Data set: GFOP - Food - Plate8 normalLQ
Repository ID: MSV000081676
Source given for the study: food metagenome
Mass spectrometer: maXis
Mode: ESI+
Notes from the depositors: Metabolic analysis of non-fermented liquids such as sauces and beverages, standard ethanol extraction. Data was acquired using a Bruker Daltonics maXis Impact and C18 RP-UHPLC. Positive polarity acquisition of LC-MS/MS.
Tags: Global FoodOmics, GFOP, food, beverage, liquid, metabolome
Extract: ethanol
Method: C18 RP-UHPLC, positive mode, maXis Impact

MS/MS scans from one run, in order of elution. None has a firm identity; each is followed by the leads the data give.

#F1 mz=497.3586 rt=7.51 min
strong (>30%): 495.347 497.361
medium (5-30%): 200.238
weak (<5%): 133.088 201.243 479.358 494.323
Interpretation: Ion formula probably C30H50NaO4+. A better scan would help confirm this.

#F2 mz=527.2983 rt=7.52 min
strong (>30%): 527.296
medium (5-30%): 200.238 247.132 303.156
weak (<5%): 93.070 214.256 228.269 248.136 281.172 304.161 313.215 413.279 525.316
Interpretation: Ion formula probably C29H44NaO7+.
Peak formulas, by exact mass: 93.070: C7H9+; 247.132: C15H19O3+; 281.172: C14H26NaO4+; 303.156: C16H24NaO4+; 313.215: C21H29O2+; 527.296: precursor

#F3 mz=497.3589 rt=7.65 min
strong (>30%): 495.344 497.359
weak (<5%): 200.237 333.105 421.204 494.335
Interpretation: Ion formula probably C30H50NaO4+. A better scan would help confirm this.

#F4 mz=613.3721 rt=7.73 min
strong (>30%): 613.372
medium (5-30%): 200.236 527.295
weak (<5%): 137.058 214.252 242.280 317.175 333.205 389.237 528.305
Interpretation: Ion formula probably C34H54NaO8+. A better scan would help confirm this.

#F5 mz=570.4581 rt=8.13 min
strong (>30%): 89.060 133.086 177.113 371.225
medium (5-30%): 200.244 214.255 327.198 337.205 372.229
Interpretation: Likely formula C29H60O9 ([M+NH4]+, ion C29H64NO9+). Likely class: Organooxygen compounds. A better scan would help confirm this.
Peak formulas, by exact mass: 89.060: C4H9O2+; 133.086: C6H13O3+; 371.225: C16H35O9+
Ranked candidates for C29H60O9 [M+NH4]+: CCCCCCCCCCCC(C)OCCOCCOCCOCCOCCOCCOCCOCCO: 0.22; CCCCCCCCCCCCCOCCOCCOCCOCCOCCOCCOCCOCCO: 0.15; none of these: 0.63

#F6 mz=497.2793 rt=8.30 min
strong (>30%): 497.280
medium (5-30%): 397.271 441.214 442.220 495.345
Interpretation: Ion formula C28H43NaO4P+; adduct and structure open. Another ion of the same compound would help confirm this.

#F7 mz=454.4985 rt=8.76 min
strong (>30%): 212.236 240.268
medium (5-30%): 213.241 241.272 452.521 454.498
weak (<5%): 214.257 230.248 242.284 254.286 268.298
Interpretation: Ion formula probably C30H64NO+.
Peak formulas, by exact mass: 212.236: C14H30N+; 240.268: C16H34N+; 454.498: precursor

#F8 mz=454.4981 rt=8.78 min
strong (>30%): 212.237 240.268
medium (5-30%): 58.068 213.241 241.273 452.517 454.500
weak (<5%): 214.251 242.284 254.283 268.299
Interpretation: Ion formula probably C30H64NO+.
Peak formulas, by exact mass: 212.237: C14H30N+; 240.268: C16H34N+; 454.500: precursor

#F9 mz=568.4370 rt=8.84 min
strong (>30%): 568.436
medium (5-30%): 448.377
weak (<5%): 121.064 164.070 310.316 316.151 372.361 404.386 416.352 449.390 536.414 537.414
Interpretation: Ranked ion formulas (unconfirmed): C36H58NO4+, score 0.81. Assuming C36H58NO4+: fragments: 448.377 C28H50NO3+, 416.352 C27H46NO2+, 404.386 C27H50NO+, 372.361 C26H46N+, 164.070 C9H10NO2+, 121.064 C8H9O+.

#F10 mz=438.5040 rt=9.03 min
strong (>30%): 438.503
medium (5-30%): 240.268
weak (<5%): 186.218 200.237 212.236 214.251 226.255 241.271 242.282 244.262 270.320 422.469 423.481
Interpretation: Likely formula C30H64N ([M]+, ion C30H64N+). Likely class: Organonitrogen compounds.
Peak formulas, by exact mass: 200.237: C13H30N+; 212.236: C14H30N+; 240.268: C16H34N+; 242.282: C16H36N+; 422.469: C29H60N+; 438.503: precursor
Ranked candidates for C30H64N [M]+: Dimethyl-ditetradecylammonium, CCCCCCCCCCCCCC[N+](C)(C)CCCCCCCCCCCCCC: 0.06; dodecyl-hexadecyl-dimethylazanium, CCCCCCCCCCCCCCCC[N+](C)(C)CCCCCCCCCCCC: 0.06; none of these: 0.88

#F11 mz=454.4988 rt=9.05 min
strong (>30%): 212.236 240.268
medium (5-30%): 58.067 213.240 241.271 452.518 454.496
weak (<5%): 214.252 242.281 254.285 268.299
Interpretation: Ion formula probably C30H64NO+.
Peak formulas, by exact mass: 212.236: C14H30N+; 240.268: C16H34N+; 268.299: C18H38N+; 454.496: precursor

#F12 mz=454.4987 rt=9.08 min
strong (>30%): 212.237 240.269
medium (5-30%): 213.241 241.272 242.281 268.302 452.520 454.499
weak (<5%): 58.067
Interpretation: Ion formula probably C30H64NO+.
Peak formulas, by exact mass: 212.237: C14H30N+; 240.269: C16H34N+; 454.499: precursor

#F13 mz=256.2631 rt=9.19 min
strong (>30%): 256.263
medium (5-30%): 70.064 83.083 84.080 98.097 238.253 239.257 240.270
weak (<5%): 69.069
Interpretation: Likely formula C16H33NO ([M+H]+, ion C16H34NO+). A better scan would help confirm this.
Peak formulas, by exact mass: 70.064: C4H8N+; 84.080: C5H10N+; 238.253: C16H32N+; 256.263: precursor

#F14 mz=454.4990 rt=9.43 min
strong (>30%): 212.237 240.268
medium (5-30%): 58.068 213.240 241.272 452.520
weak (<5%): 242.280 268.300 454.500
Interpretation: Ion formula probably C30H64NO+.
Peak formulas, by exact mass: 212.237: C14H30N+; 240.268: C16H34N+; 454.500: precursor

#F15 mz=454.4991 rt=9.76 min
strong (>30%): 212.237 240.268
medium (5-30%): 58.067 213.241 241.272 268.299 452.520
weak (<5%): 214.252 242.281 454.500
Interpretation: Ion formula probably C30H64NO+.
Peak formulas, by exact mass: 212.237: C14H30N+; 240.268: C16H34N+; 268.299: C18H38N+; 454.500: precursor

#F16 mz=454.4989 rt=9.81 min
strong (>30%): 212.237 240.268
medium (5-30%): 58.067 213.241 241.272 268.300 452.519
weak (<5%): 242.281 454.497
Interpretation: Ion formula probably C30H64NO+.
Peak formulas, by exact mass: 212.237: C14H30N+; 240.268: C16H34N+; 268.300: C18H38N+; 454.497: precursor

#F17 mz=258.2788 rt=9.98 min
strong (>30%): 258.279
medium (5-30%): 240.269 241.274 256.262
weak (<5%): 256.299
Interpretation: Ion formula C16H36NO+; adduct and structure open.

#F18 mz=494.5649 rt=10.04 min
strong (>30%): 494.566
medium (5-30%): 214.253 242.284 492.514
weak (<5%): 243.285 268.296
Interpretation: Ion formula probably C34H72N+.

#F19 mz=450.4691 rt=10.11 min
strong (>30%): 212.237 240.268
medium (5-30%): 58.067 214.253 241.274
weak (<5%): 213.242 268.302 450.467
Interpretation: Ion formula probably C30H60NO+.
Peak formulas, by exact mass: 212.237: C14H30N+; 240.268: C16H34N+; 450.467: precursor

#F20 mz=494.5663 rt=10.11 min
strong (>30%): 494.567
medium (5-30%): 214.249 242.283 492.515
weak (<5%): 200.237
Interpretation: Ion formula probably C34H72N+.

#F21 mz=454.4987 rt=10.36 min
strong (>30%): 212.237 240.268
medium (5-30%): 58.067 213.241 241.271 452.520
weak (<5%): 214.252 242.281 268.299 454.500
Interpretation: Ion formula probably C30H64NO+.
Peak formulas, by exact mass: 212.237: C14H30N+; 240.268: C16H34N+; 454.500: precursor

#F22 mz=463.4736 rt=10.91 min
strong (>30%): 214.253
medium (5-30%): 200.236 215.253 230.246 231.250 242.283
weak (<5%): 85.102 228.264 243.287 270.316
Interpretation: Ranked ion formulas (unconfirmed): C29H59N4+, score 0.21.

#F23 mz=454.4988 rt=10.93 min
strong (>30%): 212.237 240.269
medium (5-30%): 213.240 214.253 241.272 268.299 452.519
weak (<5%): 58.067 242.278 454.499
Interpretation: Ion formula probably C30H64NO+.
Peak formulas, by exact mass: 212.237: C14H30N+; 240.269: C16H34N+; 268.299: C18H38N+; 454.499: precursor

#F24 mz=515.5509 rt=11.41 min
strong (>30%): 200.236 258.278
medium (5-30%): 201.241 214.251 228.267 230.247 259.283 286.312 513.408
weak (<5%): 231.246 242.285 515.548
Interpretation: Ion formula probably C32H71N2O2+.
Peak formulas, by exact mass: 200.236: C13H30N+; 228.267: C15H34N+; 230.247: C14H32NO+; 258.278: C16H36NO+; 515.548: precursor

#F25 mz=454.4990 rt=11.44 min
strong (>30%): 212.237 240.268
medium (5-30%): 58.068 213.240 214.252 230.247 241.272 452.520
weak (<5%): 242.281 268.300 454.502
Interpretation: Ion formula probably C30H64NO+.
Peak formulas, by exact mass: 212.237: C14H30N+; 214.252: C14H32N+; 230.247: C14H32NO+; 240.268: C16H34N+
